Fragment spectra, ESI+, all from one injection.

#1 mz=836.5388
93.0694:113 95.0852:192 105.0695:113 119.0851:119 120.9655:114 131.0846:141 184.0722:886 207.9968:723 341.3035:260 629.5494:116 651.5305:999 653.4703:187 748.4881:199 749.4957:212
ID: Main product ions: 748.4881 C42H71NO8P+, 341.3035 C21H41O3+, 184.0722 C5H15NO4P+, 131.0846 C10H11+, 119.0851 C9H11+, 95.0852 C7H11+. Tentatively the lipid PS 40:6 (C46H78NO10P, [M+H]+). Estimated probability 0.67. Retention 32.4 min.

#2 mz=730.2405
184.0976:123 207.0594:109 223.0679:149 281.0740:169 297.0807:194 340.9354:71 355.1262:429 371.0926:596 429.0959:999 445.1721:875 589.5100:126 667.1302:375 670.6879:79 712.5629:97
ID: Ranked ion formulas (unconfirmed): C34H40N3O15+ (score 0.08, explains 67%). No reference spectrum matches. Retention 31.8 min.

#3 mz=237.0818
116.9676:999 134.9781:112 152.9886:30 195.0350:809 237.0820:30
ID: Probably not a sample metabolite as such: calcium adduct ion, CaC8H21O3S+. Estimated probability 0.93. Retention 34.3 min.

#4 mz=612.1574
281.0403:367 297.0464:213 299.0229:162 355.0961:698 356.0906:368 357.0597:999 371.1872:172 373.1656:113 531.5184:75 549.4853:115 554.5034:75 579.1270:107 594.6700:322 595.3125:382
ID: Likely siloxane background ion. A better scan would help confirm this. Estimated probability 0.93. Retention 33.7 min.

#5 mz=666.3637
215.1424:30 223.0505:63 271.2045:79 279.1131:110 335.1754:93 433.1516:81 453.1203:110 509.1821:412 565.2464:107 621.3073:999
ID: Neutral losses: C2H7N to 621.3073. Ranked ion formulas (unconfirmed): C29H57NNaO14+ (score 0.18, explains 100%). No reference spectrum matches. Retention 33.9 min.

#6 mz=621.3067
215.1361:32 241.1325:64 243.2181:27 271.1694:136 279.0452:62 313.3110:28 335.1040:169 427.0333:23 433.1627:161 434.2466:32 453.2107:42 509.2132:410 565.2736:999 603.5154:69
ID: The ion is C33H51O7P2+. A better scan would help confirm this. Some main peaks are unassigned, so the spectrum may be mixed. Retention 33.9 min.

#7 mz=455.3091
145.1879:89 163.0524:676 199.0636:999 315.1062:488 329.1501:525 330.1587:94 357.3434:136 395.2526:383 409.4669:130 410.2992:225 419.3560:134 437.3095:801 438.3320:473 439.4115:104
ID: Best ion formula, uncertain: C27H44NaO4+. A better scan would help confirm this. Retention 34.5 min.

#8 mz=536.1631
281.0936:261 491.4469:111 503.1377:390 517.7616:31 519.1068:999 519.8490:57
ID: Likely siloxane background ion. A better scan would help confirm this. Estimated probability 0.93. Retention 31.6 min.

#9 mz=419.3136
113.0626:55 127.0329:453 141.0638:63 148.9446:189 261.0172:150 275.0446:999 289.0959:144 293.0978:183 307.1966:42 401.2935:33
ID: The ion is C26H43O4+. A better scan would help confirm this. Some main peaks are unassigned, so the spectrum may be mixed. Retention 34.3 min.

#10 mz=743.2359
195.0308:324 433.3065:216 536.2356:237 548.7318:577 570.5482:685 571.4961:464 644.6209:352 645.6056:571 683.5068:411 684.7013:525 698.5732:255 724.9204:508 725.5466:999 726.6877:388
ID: Best ion formula, uncertain: C33H43O19+. Some main peaks are unassigned, so the spectrum may be mixed. Retention 32.0 min.

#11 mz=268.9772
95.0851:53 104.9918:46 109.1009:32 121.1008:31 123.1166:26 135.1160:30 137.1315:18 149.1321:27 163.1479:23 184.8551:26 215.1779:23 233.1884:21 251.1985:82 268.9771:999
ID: No confident formula. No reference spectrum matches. Retention 32.3 min.

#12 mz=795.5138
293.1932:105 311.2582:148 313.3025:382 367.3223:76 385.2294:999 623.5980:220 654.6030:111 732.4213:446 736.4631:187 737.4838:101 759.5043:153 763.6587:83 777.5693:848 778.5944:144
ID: The ion is C44H76O10P+. A better scan would help confirm this. Retention 33.2 min.

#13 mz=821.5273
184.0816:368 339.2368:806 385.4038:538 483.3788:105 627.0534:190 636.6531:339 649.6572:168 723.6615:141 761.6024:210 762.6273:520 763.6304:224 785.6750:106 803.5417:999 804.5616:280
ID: Best ion formula, uncertain: C46H78O10P+. A better scan would help confirm this. Some main peaks are unassigned, so the spectrum may be mixed. Retention 33.4 min.

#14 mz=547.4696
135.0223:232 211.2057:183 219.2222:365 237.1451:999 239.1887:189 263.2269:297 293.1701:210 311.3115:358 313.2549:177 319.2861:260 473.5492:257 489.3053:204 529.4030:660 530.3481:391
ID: The ion is C35H63O4+. A better scan would help confirm this. Some main peaks are unassigned, so the spectrum may be mixed. Retention 32.8 min.

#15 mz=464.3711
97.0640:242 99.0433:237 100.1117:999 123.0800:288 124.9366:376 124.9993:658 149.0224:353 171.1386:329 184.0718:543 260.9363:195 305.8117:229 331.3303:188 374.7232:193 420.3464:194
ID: Fragments with one fitting formula: 123.0800 C8H11O+, 100.1117 C6H14N+. No confident formula. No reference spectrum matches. Retention 34.6 min.

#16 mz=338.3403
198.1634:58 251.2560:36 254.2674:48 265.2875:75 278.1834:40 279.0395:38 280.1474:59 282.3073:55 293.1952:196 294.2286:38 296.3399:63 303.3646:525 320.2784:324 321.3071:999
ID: Best ion formula, uncertain: C22H44NO+. A better scan would help confirm this. Some main peaks are unassigned, so the spectrum may be mixed. Retention 34.4 min.

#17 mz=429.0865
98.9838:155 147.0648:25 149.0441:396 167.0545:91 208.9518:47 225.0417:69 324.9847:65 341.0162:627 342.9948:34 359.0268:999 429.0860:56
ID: Likely siloxane background ion. Estimated probability 0.95. Retention 32.1 min.

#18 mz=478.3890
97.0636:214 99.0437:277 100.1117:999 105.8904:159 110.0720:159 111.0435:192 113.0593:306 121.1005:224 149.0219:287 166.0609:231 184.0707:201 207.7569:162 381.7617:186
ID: Fragments with one fitting formula: 121.1005 C9H13+, 113.0593 C6H9O2+, 111.0435 C6H7O2+, 100.1117 C6H14N+, 99.0437 C5H7O2+. No confident formula. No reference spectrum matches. Retention 33.7 min.

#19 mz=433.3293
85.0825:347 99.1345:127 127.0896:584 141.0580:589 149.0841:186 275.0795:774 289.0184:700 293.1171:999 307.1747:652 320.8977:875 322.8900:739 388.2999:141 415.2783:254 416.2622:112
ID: Best ion formula, uncertain: C27H45O4+. A better scan would help confirm this. Some main peaks are unassigned, so the spectrum may be mixed. Retention 33.7 min.

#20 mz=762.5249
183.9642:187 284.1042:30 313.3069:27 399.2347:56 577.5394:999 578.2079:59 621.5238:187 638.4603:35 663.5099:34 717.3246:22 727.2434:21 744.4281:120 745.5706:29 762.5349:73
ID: Ion C40H77NO10P+, likely [M+H]+ of C40H76NO10P; structure open. Class: Glycerophospholipids. A better scan would help confirm this. Estimated probability 0.88. Retention 34.1 min.

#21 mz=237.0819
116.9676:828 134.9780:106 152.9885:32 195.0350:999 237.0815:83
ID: Probably not a sample metabolite as such: calcium adduct ion, CaC8H21O3S+. Estimated probability 0.93. Retention 32.2 min.

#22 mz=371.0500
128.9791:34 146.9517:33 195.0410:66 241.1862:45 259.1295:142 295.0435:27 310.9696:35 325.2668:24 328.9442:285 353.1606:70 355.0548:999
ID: Ranked ion formulas (unconfirmed): C12H16N2NaO8S+ (score 0.15, explains 48%). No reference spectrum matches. Retention 32.4 min.

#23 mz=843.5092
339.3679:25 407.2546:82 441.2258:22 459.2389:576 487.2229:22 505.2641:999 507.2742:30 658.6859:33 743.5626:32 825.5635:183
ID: Best ion formula, uncertain: C46H77NaO10P+. A better scan would help confirm this. Retention 34.2 min.

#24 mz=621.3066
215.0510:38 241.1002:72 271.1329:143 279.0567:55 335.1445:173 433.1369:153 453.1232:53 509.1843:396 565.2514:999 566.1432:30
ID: The ion is C33H51O7P2+. A better scan would help confirm this. Retention 31.4 min.

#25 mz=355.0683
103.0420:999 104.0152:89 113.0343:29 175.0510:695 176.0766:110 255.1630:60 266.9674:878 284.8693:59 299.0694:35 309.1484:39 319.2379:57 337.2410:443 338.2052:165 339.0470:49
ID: Likely siloxane background ion. A better scan would help confirm this. Estimated probability 0.93. Retention 32.3 min.

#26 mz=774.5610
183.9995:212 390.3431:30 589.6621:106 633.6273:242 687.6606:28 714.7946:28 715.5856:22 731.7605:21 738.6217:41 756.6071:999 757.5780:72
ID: Best ion formula, uncertain: C42H81NO9P+. Some main peaks are unassigned, so the spectrum may be mixed. Retention 31.9 min.

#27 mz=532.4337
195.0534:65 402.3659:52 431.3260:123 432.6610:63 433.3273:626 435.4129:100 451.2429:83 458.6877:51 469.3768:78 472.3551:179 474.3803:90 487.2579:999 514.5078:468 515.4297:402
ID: Best ion formula, uncertain: C33H58NO4+. A better scan would help confirm this. Some main peaks are unassigned, so the spectrum may be mixed. Retention 34.5 min.

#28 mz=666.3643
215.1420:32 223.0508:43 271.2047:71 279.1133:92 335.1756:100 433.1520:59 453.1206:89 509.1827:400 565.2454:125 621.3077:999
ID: Neutral losses: C2H7N to 621.3077. Ranked ion formulas (unconfirmed): C29H57NNaO14+ (score 0.14, explains 100%). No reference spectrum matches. Retention 31.4 min.

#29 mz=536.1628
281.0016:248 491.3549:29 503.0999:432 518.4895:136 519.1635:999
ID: Likely siloxane background ion. A better scan would help confirm this. Estimated probability 0.93. Retention 33.2 min.

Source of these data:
Source: Mus musculus
Instrument: LTQ Orbitrap Velos
Time: 4 days
Method: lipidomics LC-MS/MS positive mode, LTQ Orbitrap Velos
Material: lung
Study: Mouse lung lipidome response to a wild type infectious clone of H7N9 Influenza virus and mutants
Tags: omics, lipidomics, H7N9
MassIVE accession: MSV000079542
